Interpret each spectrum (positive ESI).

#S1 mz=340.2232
86.060:9[C4H8NO+] 114.055:60[C5H8NO2+] 126.055:8[C6H8NO2+] 196.133:100[C11H18NO2+] 213.160:17[C11H21N2O2+] 259.133:9 287.128:9 295.202:16[C16H27N2O3+ (loss of CH3NO)] 305.139:18 322.130:11 323.113:11 323.151:18 323.197:77[C17H27N2O4+ (loss of NH3)] 340.223:21[precursor]
What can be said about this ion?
Ion formula probably C17H30N3O4+. RT 4.8 min.

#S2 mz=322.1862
100.076:18 108.044:7 111.044:12[C6H7O2+] 118.042:12[C8H6O+•] 128.071:100 178.123:10[C11H16NO+] 228.079:15 245.105:30 276.161:5 287.128:7 304.119:8 304.156:12 305.141:10 305.185:4
Which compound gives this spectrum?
Ion formula probably C14H28NO7+. This ion alone may not settle the call. RT 5.1 min.

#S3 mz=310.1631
101.060:100[C5H9O2+] 107.086:6[C8H11+] 147.117:13[C11H15+] 165.127:23[C11H17O+] 182.154:5[C11H20NO+] 264.196:5 292.191:18 310.163:17[precursor]
Best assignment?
Ion C14H25NNaO5+, likely [M+Na]+ of C14H25NO5; structure open. Class: Fatty Acyls. This ion alone may not settle the call. RT 6.2 min.

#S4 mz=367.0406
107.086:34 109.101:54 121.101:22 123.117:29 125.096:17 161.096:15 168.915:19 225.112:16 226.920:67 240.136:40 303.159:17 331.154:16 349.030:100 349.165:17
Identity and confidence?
Mass differences fit H2O to 349.030. Fragments with one fitting formula: 125.096 C8H13O+, 123.117 C9H15+, 121.101 C9H13+, 109.101 C8H13+, 107.086 C8H11+. RT 6.2 min.

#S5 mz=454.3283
100.112:11[C6H14N+] 182.154:36[C11H20NO+] 210.149:100[C12H20NO2+] 228.160:7[C12H22NO3+] 337.212:9[C18H29N2O4+] 373.165:11 391.175:7 401.159:11 401.198:9 419.171:16 419.212:8 436.320:10 437.179:10 454.332:37[precursor]
What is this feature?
Composition C24H44N3O5+; not identified further. A better scan would help confirm this. RT 6.3 min.

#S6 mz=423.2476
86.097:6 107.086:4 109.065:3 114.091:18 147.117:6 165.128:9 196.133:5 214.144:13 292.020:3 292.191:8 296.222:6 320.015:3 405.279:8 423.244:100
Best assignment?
Fragments with one fitting formula: 165.128 C11H17O+, 147.117 C11H15+, 114.091 C6H12NO+, 109.065 C7H9O+, 107.086 C8H11+, 86.097 C5H12N+. Possible markers: 86.097 (leucine or isoleucine immonium). RT 6.4 min.

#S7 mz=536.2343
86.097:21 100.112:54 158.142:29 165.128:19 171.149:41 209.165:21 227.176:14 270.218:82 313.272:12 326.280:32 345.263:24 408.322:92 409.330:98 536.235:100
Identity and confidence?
Fragments with one fitting formula: 171.149 C9H19N2O+, 165.128 C11H17O+, 100.112 C6H14N+, 86.097 C5H12N+. Possible markers: 86.097 (leucine or isoleucine immonium). RT 6.6 min.

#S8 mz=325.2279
84.081:15[C5H10N+] 86.097:100[C5H12N+] 91.054:66[C7H7+ benzyl/tropylium] 109.065:5[C7H9O+] 233.166:43[C14H21N2O+ (loss of C7H8)] 243.138:4 261.149:6 289.144:5 307.155:7 325.228:48[precursor]
Which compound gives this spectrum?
Likely Denatonium, CC[N+](CC)(CC(=O)Nc1c(C)cccc1C)Cc1ccccc1 (C21H29N2O, [M]+). RT 6.6 min.
Candidates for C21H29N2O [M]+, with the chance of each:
  Denatonium, CC[N+](CC)(CC(=O)Nc1c(C)cccc1C)Cc1ccccc1 0.79
  something else 0.21

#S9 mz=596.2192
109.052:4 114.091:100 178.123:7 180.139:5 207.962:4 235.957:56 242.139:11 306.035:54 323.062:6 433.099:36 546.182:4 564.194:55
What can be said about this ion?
Mass differences fit CH4O to 564.194. Fragments with one fitting formula: 114.091 C6H12NO+. RT 6.7 min.

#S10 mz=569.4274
98.097:16[C6H12N+] 198.149:16[C11H20NO2+] 209.165:11[C12H21N2O+] 210.149:76[C12H20NO2+] 226.144:41[C12H20NO3+] 227.176:14[C12H23N2O2+] 228.160:10[C12H22NO3+] 244.202:16[C12H26N3O2+] 337.213:30[C18H29N2O4+] 342.276:11[C18H36N3O3+] 354.239:37[C18H32N3O4+] 451.328:17[C24H43N4O4+] 452.313:21[C24H42N3O5+] 469.339:100[C24H45N4O5+]
Annotation?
Ion C30H57N4O6+, likely [M+H]+ of C30H56N4O6; structure open. RT 6.9 min.

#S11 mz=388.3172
85.065:4[C5H9O+] 88.112:7[C5H14N+] 96.081:14[C6H10N+] 114.091:32[C6H12NO+] 129.091:18[C7H13O2+] 146.118:4[C7H16NO2+] 170.154:40[C10H20NO+] 198.149:100[C11H20NO2+] 206.118:14[C12H16NO2+] 224.128:25 228.160:6[C12H22NO3+] 256.155:32 339.144:4 343.259:83[C18H35N2O4+ (loss of C2H7N)]
What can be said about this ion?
Ion formula probably C20H42N3O4+. RT 7.4 min.

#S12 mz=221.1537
95.049:61[C6H7O+] 105.070:24[C8H9+] 107.086:22[C8H11+] 119.086:33[C9H11+] 133.065:29[C9H9O+ (loss of C5H12O)] 133.101:37[C10H13+ (loss of C4H8O2)] 161.042:77 161.096:31[C11H13O+ (loss of C3H8O)] 161.133:34[C12H17+ (loss of C2H4O2)] 163.112:24[C11H15O+ (loss of C3H6O)] 175.058:42 203.107:26 203.143:57[C14H19O+ (loss of H2O)] 221.154:100[precursor]
Best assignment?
Ion C14H21O2+, likely [M+H]+ of C14H20O2; structure open. RT 7.5 min.

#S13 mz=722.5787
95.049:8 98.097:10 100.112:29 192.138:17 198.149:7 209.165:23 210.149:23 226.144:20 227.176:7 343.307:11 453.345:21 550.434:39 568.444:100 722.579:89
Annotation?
Fragments with one fitting formula: 100.112 C6H14N+, 98.097 C6H12N+, 95.049 C6H7O+. RT 8.1 min.

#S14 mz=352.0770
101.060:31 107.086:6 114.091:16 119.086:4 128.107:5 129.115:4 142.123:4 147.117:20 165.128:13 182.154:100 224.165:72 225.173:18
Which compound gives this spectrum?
Fragments with one fitting formula: 147.117 C11H15+, 128.107 C7H14NO+, 114.091 C6H12NO+, 107.086 C8H11+, 101.060 C5H9O2+. RT 8.2 min.

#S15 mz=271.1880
81.070:3[C6H9+] 83.049:2[C5H7O+] 95.086:4[C7H11+] 107.086:3[C8H11+] 109.101:4[C8H13+] 119.086:3[C9H11+] 121.101:2[C9H13+] 133.101:2[C10H13+] 155.071:4 193.122:15 227.184:2 239.129:2 253.123:2 271.189:100[precursor]
What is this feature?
Ion C13H28NaO4+, likely [M+Na]+ of C13H28O4; structure open. Class: Organooxygen compounds. This ion alone may not settle the call. RT 8.3 min.

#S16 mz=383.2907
85.065:5[C5H9O+] 88.112:6[C5H14N+] 114.091:57[C6H12NO+] 142.159:4[C9H20N+] 170.154:53[C10H20NO+] 192.139:5[C12H18NO+] 198.149:100[C11H20NO2+] 242.139:7[C12H20NO4+]
Annotation?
Ion C21H39N2O4+, likely [M+H]+ of C21H38N2O4; structure open. RT 9.2 min.

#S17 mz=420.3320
83.086:14[C6H11+] 89.060:5 93.070:13[C7H9+] 95.086:8[C7H11+] 107.070:6[C4H11O3+] 107.085:28[C8H11+] 109.101:8[C8H13+] 119.086:6[C9H11+] 121.101:26[C9H13+] 135.117:100[C10H15+] 149.133:12[C11H17+] 191.179:37[C14H23+] 195.123:5[C8H19O5+]
Identity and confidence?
Ion C22H46NO6+, likely [M+NH4]+ of C22H42O6; structure open. RT 9.7 min.

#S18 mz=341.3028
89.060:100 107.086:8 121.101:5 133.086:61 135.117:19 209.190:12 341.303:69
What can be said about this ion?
Fragments with one fitting formula: 135.117 C10H15+, 133.086 C6H13O3+, 107.086 C8H11+, 89.060 C4H9O2+. Possible markers: 133.086 (polyethylene glycol unit), 89.060 (polyethylene glycol unit). RT 9.8 min.

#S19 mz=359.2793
83.086:16[C6H11+] 89.060:15 93.070:15[C7H9+] 95.086:12[C7H11+] 99.044:19[C5H7O2+] 107.070:12[C4H11O3+] 107.086:31[C8H11+] 119.086:11[C9H11+] 121.101:26[C9H13+] 135.117:100[C10H15+] 141.091:15[C8H13O2+] 149.133:13[C11H17+] 191.179:17[C14H23+] 341.303:12
Identity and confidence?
Ion C20H39O5+, likely [M+H]+ of C20H38O5; structure open. RT 9.8 min.

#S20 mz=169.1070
81.070:11 89.060:96[C4H9O2+ (loss of C2H8O3)] 93.070:8 95.049:6 95.086:9 99.044:11[C5H7O2+ (loss of CH10O3)] 107.070:68[C4H11O3+ (loss of C2H6O2)] 109.065:9 109.101:8 111.081:6 113.060:100 124.112:10 125.096:31 125.107:6
Which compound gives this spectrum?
Composition C6H17O5+; not identified further. This ion alone may not settle the call. RT 9.9 min.

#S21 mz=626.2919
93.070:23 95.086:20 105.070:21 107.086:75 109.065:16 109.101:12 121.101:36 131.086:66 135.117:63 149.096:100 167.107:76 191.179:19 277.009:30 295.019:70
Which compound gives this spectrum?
Fragments with one fitting formula: 167.107 C10H15O2+, 149.096 C10H13O+, 135.117 C10H15+, 131.086 C10H11+, 121.101 C9H13+, 109.101 C8H13+, 109.065 C7H9O+, 107.086 C8H11+, 105.070 C8H9+, 95.086 C7H11+, 93.070 C7H9+. Tentative formulas, best first: C29H44N3O12+ 0.26. RT 11.2 min.

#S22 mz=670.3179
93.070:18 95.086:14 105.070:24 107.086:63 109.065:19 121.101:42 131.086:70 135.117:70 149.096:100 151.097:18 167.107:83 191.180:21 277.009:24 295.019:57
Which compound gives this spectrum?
Fragments with one fitting formula: 167.107 C10H15O2+, 151.097 C6H15O4+, 149.096 C10H13O+, 135.117 C10H15+, 131.086 C10H11+, 121.101 C9H13+, 109.065 C7H9O+, 107.086 C8H11+, 105.070 C8H9+, 95.086 C7H11+, 93.070 C7H9+. RT 11.2 min.

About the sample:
Source given for the study: environmental samples
MS platform: Q Exactive
Preparation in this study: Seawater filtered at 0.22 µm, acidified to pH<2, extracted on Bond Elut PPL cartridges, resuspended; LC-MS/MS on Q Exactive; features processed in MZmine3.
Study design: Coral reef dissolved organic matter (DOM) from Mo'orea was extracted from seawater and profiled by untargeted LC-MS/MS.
Setting: coral reef, Mo'orea
Method: Q Exactive LC-MS/MS, PPL extract
Material: seawater DOM (PPL extract)
Study: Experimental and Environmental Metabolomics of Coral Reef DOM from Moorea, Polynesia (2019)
